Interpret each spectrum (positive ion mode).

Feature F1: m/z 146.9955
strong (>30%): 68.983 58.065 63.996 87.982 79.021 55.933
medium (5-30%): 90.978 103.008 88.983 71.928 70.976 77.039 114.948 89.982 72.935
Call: Reads as inorganic or metal-containing ion. A better scan would help confirm this. Retention 51 s.

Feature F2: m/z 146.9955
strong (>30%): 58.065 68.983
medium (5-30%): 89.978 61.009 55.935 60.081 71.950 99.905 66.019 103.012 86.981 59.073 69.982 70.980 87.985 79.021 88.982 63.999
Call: Reads as inorganic or metal-containing ion. A better scan would help confirm this. Retention 53 s.

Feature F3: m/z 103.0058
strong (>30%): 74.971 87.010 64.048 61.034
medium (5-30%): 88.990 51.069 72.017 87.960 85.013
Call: Reads as inorganic or metal-containing ion. A better scan would help confirm this. Retention 47 s.

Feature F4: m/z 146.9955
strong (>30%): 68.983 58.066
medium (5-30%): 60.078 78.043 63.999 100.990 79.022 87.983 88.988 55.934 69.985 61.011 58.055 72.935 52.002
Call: Reads as inorganic or metal-containing ion. A better scan would help confirm this. Retention 49 s.

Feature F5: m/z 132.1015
strong (>30%): 58.065 [C3H8N+ loss of C3H6O2]
medium (5-30%): 55.933 59.073 56.939
weak (<5%): 73.938 54.946
Call: Ion C6H14NO2+, likely [M+H]+ of C6H13NO2; structure open. Likely class: Carboxylic acids and derivatives. Retention 48 s.

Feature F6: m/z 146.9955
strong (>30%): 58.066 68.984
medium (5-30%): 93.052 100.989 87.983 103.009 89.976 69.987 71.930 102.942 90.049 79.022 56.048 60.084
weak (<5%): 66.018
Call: Reads as inorganic or metal-containing ion. A better scan would help confirm this. Retention 54 s.

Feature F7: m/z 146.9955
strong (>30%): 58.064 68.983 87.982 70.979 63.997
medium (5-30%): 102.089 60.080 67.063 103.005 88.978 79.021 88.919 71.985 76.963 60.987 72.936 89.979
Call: Reads as inorganic or metal-containing ion. A better scan would help confirm this. Retention 52 s.

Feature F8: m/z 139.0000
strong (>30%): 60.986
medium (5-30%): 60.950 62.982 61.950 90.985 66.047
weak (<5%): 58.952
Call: Reads as inorganic or metal-containing ion. Retention 54 s.

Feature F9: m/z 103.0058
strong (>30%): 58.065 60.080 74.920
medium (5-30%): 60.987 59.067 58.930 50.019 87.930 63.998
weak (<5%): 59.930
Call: No confident formula. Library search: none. Retention 47 s.

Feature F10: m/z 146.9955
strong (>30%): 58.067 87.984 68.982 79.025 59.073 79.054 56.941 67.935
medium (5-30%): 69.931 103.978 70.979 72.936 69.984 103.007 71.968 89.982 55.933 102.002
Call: Reads as inorganic or metal-containing ion. A better scan would help confirm this. Retention 48 s.

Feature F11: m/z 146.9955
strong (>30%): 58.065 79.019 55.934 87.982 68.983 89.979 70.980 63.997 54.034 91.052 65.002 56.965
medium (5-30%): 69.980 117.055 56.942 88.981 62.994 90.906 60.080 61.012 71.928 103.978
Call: Reads as inorganic or metal-containing ion. A better scan would help confirm this. Retention 53 s.

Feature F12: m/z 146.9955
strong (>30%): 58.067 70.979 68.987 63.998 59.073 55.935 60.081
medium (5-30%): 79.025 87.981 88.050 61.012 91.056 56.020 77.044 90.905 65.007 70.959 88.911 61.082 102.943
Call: Reads as inorganic or metal-containing ion. A better scan would help confirm this. Retention 51 s.

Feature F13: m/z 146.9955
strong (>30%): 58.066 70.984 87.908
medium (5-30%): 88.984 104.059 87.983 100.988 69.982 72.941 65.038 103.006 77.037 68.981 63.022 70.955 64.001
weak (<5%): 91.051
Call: Best ion formula, uncertain: C4H4ClN2O2+. A better scan would help confirm this. Much of the strong signal is not assigned to this ion. Retention 49 s.

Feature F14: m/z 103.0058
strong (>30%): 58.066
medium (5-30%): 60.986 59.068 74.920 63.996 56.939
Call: Reads as inorganic or metal-containing ion. A better scan would help confirm this. Retention 53 s.

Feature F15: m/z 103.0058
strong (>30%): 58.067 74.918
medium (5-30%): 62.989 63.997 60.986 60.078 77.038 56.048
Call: No confident formula. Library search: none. Retention 50 s.

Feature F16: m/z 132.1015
strong (>30%): 58.065 [C3H8N+ loss of C3H6O2]
medium (5-30%): 55.934 59.069 56.942 71.931
weak (<5%): 72.939
Call: Ion C6H14NO2+, likely [M+H]+ of C6H13NO2; structure open. Likely class: Carboxylic acids and derivatives. Retention 48 s.

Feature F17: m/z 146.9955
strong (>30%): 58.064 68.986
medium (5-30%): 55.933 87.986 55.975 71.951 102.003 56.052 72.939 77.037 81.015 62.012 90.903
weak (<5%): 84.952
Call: Reads as inorganic or metal-containing ion. A better scan would help confirm this. Retention 50 s.

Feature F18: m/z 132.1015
strong (>30%): 58.066 [C3H8N+ loss of C3H6O2]
medium (5-30%): 59.067 56.945 55.936
weak (<5%): 106.063 61.011
Call: Ion C6H14NO2+, likely [M+H]+ of C6H13NO2; structure open. Likely class: Carboxylic acids and derivatives. Retention 53 s.

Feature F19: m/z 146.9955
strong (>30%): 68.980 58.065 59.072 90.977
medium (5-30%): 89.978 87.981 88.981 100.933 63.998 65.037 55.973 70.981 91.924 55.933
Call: Reads as inorganic or metal-containing ion. A better scan would help confirm this. Retention 52 s.

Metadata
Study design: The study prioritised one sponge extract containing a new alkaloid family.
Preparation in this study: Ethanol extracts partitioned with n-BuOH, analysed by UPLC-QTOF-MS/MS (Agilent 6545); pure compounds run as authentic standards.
Run type: standard
Method: UPLC-QTOF MS/MS, Agilent 6545
Project: Marine Specimens Lab
Accession: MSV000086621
